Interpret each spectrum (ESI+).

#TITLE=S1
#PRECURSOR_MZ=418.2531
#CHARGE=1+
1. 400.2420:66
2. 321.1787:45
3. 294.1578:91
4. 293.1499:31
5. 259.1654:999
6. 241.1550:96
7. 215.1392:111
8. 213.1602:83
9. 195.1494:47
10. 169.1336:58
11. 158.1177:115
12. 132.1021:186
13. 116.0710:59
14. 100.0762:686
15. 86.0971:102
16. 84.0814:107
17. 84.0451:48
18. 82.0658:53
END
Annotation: Ion formula probably C22H33N4O4+. The selected precursor is its M+1 isotope peak. (p = 0.54). RT = 4.6 min

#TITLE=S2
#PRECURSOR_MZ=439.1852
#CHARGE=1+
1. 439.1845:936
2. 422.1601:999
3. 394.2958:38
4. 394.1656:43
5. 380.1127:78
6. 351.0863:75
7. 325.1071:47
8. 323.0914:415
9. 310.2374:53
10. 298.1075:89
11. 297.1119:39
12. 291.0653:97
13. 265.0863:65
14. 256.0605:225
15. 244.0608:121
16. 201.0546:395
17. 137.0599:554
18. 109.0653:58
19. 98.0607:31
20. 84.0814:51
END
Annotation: Precursor loses NH3 to 422.1601. Candidate ion formulas, none certain: C24H27N2O6+ (94% of fragment height). Under C24H27N2O6+: main product ions: 422.1601 C24H24NO6+, 394.1656 C23H24NO5+, 380.1127 C21H18NO6+, 351.0863 C20H15O6+, 325.1071 C19H17O5+, 323.0914 C19H15O5+, 298.1075 C17H16NO4+, 291.0653 C18H11O4+, 265.0863 C17H13O3+, 256.0605 C14H10NO4+, 244.0608 C13H10NO4+, 201.0546 C12H9O3+, 137.0599 C8H9O2+, 109.0653 C7H9O+, 84.0814 C5H10N+. RT = 4.5 min

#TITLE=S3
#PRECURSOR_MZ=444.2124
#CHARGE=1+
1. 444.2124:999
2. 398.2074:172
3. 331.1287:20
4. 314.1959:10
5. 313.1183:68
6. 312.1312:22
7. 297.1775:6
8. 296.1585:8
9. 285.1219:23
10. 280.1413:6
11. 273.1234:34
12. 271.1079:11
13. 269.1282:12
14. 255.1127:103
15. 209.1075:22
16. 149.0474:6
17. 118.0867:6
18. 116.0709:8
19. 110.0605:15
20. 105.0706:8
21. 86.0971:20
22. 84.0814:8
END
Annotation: [M+H]+ of C23H29N3O6; a weak lead is CC(C)CC(NC(Cc1cncn1C(Cc1ccccc1)C1=COCO1)C(=O)O)C(=O)O or something close to it. Likely class: Carboxylic acids and derivatives. (p = 0.50). RT = 4.9 min.
Peak assignments: 444.2124 C23H30N3O6+ precursor; 398.2074 C22H28N3O4+ (loss of CH2O2); 331.1287 C17H19N2O5+; 313.1183 C17H17N2O4+; 312.1312 C14H20N2O6+•; 285.1219 C13H19NO6+•; 273.1234 C15H17N2O3+; 271.1079 C15H15N2O3+; 269.1282 C16H17N2O2+; 255.1127 C15H15N2O2+; 209.1075 C14H13N2+; 116.0709 C5H10NO2+; 110.0605 C6H8NO+; 105.0706 C8H9+; 86.0971 C5H12N+; 84.0814 C5H10N+
Candidates for C23H29N3O6 [M+H]+, with the chance of each: CC(C)CC(NC(Cc1cncn1C(Cc1ccccc1)C1=COCO1)C(=O)O)C(=O)O (50%); something else (50%)

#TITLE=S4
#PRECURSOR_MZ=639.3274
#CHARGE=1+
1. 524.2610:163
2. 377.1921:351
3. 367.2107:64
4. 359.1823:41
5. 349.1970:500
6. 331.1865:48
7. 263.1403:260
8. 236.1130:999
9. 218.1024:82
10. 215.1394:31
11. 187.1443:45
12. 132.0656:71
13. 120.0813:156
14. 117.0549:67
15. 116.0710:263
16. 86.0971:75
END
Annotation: Likely formula C30H46N4O11 ([M+H]+, ion C30H47N4O11+). Likely class: Carboxylic acids and derivatives. (p = 0.88). RT = 4.2 min.
Peak assignments: 524.2610 C25H38N3O9+; 377.1921 C16H29N2O8+; 359.1823 C16H27N2O7+; 331.1865 C15H27N2O6+; 263.1403 C14H19N2O3+; 236.1130 C9H18NO6+; 218.1024 C9H16NO5+; 187.1443 C9H19N2O2+; 132.0656 C5H10NO3+; 120.0813 C8H10N+; 117.0549 C5H9O3+; 116.0710 C5H10NO2+; 86.0971 C5H12N+
Candidates for C30H46N4O11 [M+H]+, with the chance of each: CCC(C)C(NC(=O)C(NCC(=O)C(O)C(O)C(O)CO)C(C)O)C(=O)NC(Cc1ccccc1)C(=O)N1CCCC1C(=O)O (in silico) (12%); CC(C)CC(NC(=O)C(NCC(=O)C(O)C(O)C(O)CO)C(C)O)C(=O)NC(Cc1ccccc1)C(=O)N1CCCC1C(=O)O (in silico) (8%); something else (80%)

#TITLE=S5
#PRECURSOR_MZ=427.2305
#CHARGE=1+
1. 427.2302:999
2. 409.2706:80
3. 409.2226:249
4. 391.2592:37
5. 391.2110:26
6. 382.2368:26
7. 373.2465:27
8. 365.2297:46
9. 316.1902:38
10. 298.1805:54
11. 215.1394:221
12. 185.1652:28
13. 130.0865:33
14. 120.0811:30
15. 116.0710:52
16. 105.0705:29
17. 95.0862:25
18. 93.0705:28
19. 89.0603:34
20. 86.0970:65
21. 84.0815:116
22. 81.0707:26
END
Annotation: Precursor loses 2 H2O to 391.2110. Fragments with one fitting formula: 130.0865 C6H12NO2+, 120.0811 C8H10N+, 116.0710 C5H10NO2+, 105.0705 C8H9+, 95.0862 C7H11+, 93.0705 C7H9+, 89.0603 C4H9O2+, 86.0970 C5H12N+, 84.0815 C5H10N+, 81.0707 C6H9+. Possible markers: 86.0970 (leucine or isoleucine immonium), 84.0815 (lysine or pipecolate immonium). RT = 4.8 min

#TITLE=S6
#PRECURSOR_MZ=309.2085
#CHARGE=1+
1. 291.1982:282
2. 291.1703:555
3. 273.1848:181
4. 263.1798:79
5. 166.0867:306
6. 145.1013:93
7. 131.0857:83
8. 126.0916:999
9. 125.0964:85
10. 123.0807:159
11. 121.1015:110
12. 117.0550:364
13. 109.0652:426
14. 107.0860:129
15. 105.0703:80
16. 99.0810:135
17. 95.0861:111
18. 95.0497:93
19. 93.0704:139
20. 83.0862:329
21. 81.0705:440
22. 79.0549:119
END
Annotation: Precursor loses H2O to 291.1982. Fragments with one fitting formula: 145.1013 C11H13+, 131.0857 C10H11+, 121.1015 C9H13+, 109.0652 C7H9O+, 107.0860 C8H11+, 105.0703 C8H9+, 99.0810 C6H11O+, 95.0861 C7H11+, 95.0497 C6H7O+, 93.0704 C7H9+, 83.0862 C6H11+, 81.0705 C6H9+, 79.0549 C6H7+. RT = 4.3 min

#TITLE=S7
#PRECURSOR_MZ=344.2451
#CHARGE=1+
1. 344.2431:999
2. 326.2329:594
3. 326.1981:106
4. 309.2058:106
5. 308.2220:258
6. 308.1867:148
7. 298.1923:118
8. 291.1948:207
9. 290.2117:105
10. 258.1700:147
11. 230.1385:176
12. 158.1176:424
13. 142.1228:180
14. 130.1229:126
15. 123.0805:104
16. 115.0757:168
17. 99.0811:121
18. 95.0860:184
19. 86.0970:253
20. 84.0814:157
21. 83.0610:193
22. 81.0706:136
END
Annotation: Ion formula probably C18H34NO5+. This scan alone may not settle the call. (p = 0.62). RT = 4.4 min.
Peak assignments: 344.2431 C18H34NO5+ precursor; 326.2329 C18H32NO4+ (loss of H2O); 309.2058 C18H29O4+ (loss of H2O + NH3); 308.2220 C18H30NO3+ (loss of 2 H2O); 291.1948 C18H27O3+ (loss of 2 H2O + NH3); 290.2117 C18H28NO2+ (loss of 3 H2O); 258.1700 C13H24NO4+ (loss of C5H10O); 230.1385 C11H20NO4+; 158.1176 C8H16NO2+; 142.1228 C8H16NO+; 130.1229 C7H16NO+; 123.0805 C8H11O+; 115.0757 C6H11O2+; 99.0811 C6H11O+; 95.0860 C7H11+; 86.0970 C5H12N+; 84.0814 C5H10N+; 81.0706 C6H9+

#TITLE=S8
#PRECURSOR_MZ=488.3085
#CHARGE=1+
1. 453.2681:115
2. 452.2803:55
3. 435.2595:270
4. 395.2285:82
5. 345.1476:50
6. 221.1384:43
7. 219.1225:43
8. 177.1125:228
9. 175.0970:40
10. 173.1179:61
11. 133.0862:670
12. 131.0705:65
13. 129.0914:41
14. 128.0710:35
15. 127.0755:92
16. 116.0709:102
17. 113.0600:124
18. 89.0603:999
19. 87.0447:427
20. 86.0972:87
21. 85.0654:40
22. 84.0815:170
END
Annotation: Fragments with one fitting formula: 173.1179 C9H17O3+, 133.0862 C6H13O3+, 131.0705 C6H11O3+, 127.0755 C7H11O2+, 116.0709 C5H10NO2+, 113.0600 C6H9O2+, 89.0603 C4H9O2+, 87.0447 C4H7O2+, 86.0972 C5H12N+, 84.0815 C5H10N+. Possible markers: 133.0862 (polyethylene glycol unit), 89.0603 (polyethylene glycol unit), 84.0815 (lysine or pipecolate immonium). Candidate ion formulas, none certain: C21H46NO11+ (94% of fragment height). RT = 4.3 min

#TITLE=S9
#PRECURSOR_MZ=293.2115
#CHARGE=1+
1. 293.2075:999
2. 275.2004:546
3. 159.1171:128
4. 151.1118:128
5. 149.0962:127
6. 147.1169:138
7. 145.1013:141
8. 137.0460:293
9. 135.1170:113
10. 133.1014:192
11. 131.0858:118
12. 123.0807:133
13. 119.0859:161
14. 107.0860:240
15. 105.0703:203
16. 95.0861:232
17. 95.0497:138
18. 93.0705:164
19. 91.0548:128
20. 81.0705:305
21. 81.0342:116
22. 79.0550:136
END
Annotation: Precursor loses H2O to 275.2004. Fragments with one fitting formula: 159.1171 C12H15+, 147.1169 C11H15+, 145.1013 C11H13+, 135.1170 C10H15+, 133.1014 C10H13+, 131.0858 C10H11+, 123.0807 C8H11O+, 119.0859 C9H11+, 107.0860 C8H11+, 105.0703 C8H9+, 95.0861 C7H11+, 95.0497 C6H7O+, 93.0705 C7H9+, 91.0548 C7H7+, 81.0705 C6H9+, 81.0342 C5H5O+, 79.0550 C6H7+. Possible markers: 91.0548 (benzyl or tropylium). RT = 4.8 min

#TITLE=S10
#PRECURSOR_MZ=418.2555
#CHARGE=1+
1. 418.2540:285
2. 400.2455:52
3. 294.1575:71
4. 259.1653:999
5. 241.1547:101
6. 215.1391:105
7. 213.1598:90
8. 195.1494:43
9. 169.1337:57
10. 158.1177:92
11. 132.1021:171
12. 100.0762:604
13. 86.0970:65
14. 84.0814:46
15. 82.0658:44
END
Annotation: Ion formula probably C19H36N3O7+. (p = 0.58). RT = 4.6 min.
Peak assignments: 418.2540 C19H36N3O7+ precursor; 400.2455 C19H34N3O6+ (loss of H2O); 259.1653 C12H23N2O4+; 241.1547 C12H21N2O3+; 215.1391 C10H19N2O3+; 213.1598 C11H21N2O2+; 195.1494 C11H19N2O+; 169.1337 C9H17N2O+; 158.1177 C8H16NO2+; 132.1021 C6H14NO2+; 100.0762 C5H10NO+; 86.0970 C5H12N+; 84.0814 C5H10N+; 82.0658 C5H8N+

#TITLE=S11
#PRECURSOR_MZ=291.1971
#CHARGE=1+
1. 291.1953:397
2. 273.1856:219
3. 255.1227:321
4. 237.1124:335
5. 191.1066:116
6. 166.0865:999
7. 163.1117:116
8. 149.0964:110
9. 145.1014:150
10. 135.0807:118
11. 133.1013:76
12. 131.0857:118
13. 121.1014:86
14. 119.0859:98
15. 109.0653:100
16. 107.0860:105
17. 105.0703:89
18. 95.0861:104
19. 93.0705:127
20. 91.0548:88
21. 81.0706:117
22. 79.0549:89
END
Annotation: Ion formula probably C18H27O3+. This scan alone may not settle the call. RT = 4.4 min

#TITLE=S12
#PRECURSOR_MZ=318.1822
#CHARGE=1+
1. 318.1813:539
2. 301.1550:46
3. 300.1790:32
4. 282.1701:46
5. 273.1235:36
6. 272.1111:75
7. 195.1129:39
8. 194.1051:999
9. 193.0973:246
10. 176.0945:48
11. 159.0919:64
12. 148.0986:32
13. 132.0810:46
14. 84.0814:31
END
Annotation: Ion formula probably C17H24N3O3+. (p = 0.82). RT = 4.2 min.
Peak assignments: 318.1813 C17H24N3O3+ precursor; 301.1550 C17H21N2O3+ (loss of NH3); 194.1051 C10H14N2O2+•; 193.0973 C10H13N2O2+; 159.0919 C10H11N2+; 132.0810 C9H10N+

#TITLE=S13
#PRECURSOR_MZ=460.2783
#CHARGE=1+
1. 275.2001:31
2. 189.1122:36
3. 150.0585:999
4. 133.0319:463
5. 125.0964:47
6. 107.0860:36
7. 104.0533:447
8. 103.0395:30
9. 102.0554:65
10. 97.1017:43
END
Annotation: Ion formula probably C23H39N3NaO5+. This ion alone may not settle the call. Some main peaks are unassigned, so the spectrum may be mixed. RT = 4.9 min

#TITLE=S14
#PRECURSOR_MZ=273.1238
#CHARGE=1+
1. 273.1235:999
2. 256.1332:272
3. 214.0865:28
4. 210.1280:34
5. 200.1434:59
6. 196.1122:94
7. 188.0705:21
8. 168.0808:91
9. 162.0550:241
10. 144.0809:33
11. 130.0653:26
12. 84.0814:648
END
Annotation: Likely formula C15H16N2O3 ([M+H]+, ion C15H17N2O3+). This scan alone may not settle the call. (p = 0.82). RT = 4.3 min.
Peak assignments: 273.1235 C15H17N2O3+ precursor; 214.0865 C13H12NO2+ (loss of C2H5NO); 196.1122 C14H14N+ (loss of CH3NO3); 168.0808 C12H10N+; 162.0550 C9H8NO2+; 144.0809 C10H10N+; 84.0814 C5H10N+
Candidates for C15H16N2O3 [M+H]+, with the chance of each: N-(2-oxochromen-6-yl)piperidine-2-carboxamide, O=C(Nc1ccc2oc(=O)ccc2c1)C1CCCCN1 (12%); 1-amino-N-(2-oxochromen-6-yl)cyclopentane-1-carboxamide, NC1(C(=O)Nc2ccc3oc(=O)ccc3c2)CCCC1 (3%); something else (85%)

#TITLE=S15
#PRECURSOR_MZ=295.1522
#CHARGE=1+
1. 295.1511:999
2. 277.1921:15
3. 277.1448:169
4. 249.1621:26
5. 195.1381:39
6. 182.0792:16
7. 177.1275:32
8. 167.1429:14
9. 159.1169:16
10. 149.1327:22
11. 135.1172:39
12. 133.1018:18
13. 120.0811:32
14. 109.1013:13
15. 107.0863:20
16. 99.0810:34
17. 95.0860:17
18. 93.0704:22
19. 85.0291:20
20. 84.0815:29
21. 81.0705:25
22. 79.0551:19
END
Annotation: Fragments with one fitting formula: 159.1169 C12H15+, 149.1327 C11H17+, 135.1172 C10H15+, 133.1018 C10H13+, 120.0811 C8H10N+, 109.1013 C8H13+, 107.0863 C8H11+, 99.0810 C6H11O+, 95.0860 C7H11+, 93.0704 C7H9+, 85.0291 C4H5O2+, 84.0815 C5H10N+, 81.0705 C6H9+, 79.0551 C6H7+. Possible markers: 120.0811 (phenylalanine immonium), 84.0815 (lysine or pipecolate immonium). RT = 4.2 min

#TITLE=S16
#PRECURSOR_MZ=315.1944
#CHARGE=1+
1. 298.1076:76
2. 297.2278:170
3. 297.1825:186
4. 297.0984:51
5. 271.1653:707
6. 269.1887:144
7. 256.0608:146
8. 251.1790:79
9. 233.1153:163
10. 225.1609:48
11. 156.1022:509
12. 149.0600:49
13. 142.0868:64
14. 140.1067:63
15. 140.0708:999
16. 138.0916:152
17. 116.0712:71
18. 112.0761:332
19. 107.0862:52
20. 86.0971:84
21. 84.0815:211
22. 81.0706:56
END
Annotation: Precursor loses CH2O2 to 269.1887. Fragments with one fitting formula: 138.0916 C8H12NO+, 112.0761 C6H10NO+, 107.0862 C8H11+, 86.0971 C5H12N+, 84.0815 C5H10N+, 81.0706 C6H9+. Possible markers: 84.0815 (lysine or pipecolate immonium). RT = 4.3 min

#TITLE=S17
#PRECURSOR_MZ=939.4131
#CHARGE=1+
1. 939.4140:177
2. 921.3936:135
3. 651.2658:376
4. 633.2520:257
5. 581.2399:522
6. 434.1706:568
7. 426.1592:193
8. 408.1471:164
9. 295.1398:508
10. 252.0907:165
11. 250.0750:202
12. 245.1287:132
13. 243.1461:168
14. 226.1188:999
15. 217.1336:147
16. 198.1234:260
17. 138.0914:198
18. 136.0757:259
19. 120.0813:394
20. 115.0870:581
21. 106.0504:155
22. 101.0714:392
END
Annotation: Fragments with one fitting formula: 120.0813 C8H10N+, 115.0870 C5H11N2O+, 106.0504 C3H8NO3+, 101.0714 C4H9N2O+. Possible markers: 120.0813 (phenylalanine immonium). RT = 4.6 min

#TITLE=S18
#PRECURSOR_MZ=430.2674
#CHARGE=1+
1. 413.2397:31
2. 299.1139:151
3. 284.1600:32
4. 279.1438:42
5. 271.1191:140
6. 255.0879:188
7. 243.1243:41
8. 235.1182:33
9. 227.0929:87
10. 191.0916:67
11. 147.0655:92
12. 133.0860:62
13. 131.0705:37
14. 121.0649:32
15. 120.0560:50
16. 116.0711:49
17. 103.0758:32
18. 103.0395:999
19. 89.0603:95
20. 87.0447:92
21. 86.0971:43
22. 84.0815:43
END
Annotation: Fragments with one fitting formula: 103.0395 C4H7O3+, 89.0603 C4H9O2+, 87.0447 C4H7O2+. Candidate ion formulas, none certain: C22H37N3NaO4+ (100% of fragment height). RT = 4.1 min

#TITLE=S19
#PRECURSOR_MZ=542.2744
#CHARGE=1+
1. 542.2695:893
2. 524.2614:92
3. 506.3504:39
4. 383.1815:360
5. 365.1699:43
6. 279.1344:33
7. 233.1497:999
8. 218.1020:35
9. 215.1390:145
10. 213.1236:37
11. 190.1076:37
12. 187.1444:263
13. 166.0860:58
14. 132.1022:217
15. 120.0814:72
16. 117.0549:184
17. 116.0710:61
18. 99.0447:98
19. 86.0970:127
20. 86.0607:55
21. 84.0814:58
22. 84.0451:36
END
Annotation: Likely formula C25H39N3O10 ([M+H]+, ion C25H40N3O10+). (p = 0.90). RT = 4.7 min.
Peak assignments: 542.2695 C25H40N3O10+ precursor; 524.2614 C25H38N3O9+ (loss of H2O); 383.1815 C18H27N2O7+; 365.1699 C18H25N2O6+; 233.1497 C10H21N2O4+; 215.1390 C10H19N2O3+; 187.1444 C9H19N2O2+; 166.0860 C9H12NO2+; 132.1022 C6H14NO2+; 120.0814 C8H10N+; 117.0549 C5H9O3+; 116.0710 C5H10NO2+; 99.0447 C5H7O2+; 86.0970 C5H12N+; 86.0607 C4H8NO+; 84.0814 C5H10N+

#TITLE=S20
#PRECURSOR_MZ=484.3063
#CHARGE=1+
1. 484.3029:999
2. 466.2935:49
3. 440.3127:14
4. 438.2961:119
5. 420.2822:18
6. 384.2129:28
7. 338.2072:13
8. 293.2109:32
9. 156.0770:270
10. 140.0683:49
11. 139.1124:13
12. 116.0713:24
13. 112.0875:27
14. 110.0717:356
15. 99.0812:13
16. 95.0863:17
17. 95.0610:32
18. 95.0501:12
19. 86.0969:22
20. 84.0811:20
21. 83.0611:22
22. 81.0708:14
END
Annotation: Fragments with one fitting formula: 156.0770 C6H10N3O2+, 116.0713 C5H10NO2+, 95.0610 C5H7N2+, 86.0969 C5H12N+, 84.0811 C5H10N+, 83.0611 C4H7N2+. RT = 4.8 min

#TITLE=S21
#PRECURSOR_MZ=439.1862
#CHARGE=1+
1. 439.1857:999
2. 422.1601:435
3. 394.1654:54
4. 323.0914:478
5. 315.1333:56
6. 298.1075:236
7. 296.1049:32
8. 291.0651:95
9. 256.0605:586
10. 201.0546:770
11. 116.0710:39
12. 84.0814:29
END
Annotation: Likely formula C24H26N2O6 ([M+H]+, ion C24H27N2O6+). (p = 0.85). RT = 4.2 min.
Peak assignments: 439.1857 C24H27N2O6+ precursor; 422.1601 C24H24NO6+ (loss of NH3); 394.1654 C23H24NO5+ (loss of CH3NO); 323.0914 C19H15O5+; 315.1333 C17H19N2O4+; 298.1075 C17H16NO4+; 291.0651 C18H11O4+; 256.0605 C14H10NO4+; 201.0546 C12H9O3+; 116.0710 C5H10NO2+

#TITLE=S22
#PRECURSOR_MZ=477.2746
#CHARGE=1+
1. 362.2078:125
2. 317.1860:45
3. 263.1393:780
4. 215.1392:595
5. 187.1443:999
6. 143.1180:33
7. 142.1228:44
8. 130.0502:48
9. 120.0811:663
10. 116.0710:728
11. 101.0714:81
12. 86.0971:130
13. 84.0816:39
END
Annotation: Candidate ion formulas, none certain: C29H37N2O4+ (92% of fragment height). Top candidate: [M+H]+ of C29H36N2O4. Under C29H37N2O4+: main product ions: 317.1860 C18H25N2O3+, 263.1393 C14H19N2O3+, 215.1392 C10H19N2O3+, 187.1443 C9H19N2O2+, 142.1228 C8H16NO+, 130.0502 C5H8NO3+, 120.0811 C8H10N+, 116.0710 C5H10NO2+, 101.0714 C4H9N2O+, 86.0971 C5H12N+. RT = 4.4 min

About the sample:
Organism or sample type: Mus musculus
Instrument: Q Exactive
Preparation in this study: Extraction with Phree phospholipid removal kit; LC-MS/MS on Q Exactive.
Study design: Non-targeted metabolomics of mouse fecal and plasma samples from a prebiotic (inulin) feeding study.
Extract: Phree phospholipid removal kit
Treatment: inulin prebiotic
Material: feces
Data set: Plasma and Fecal Samples
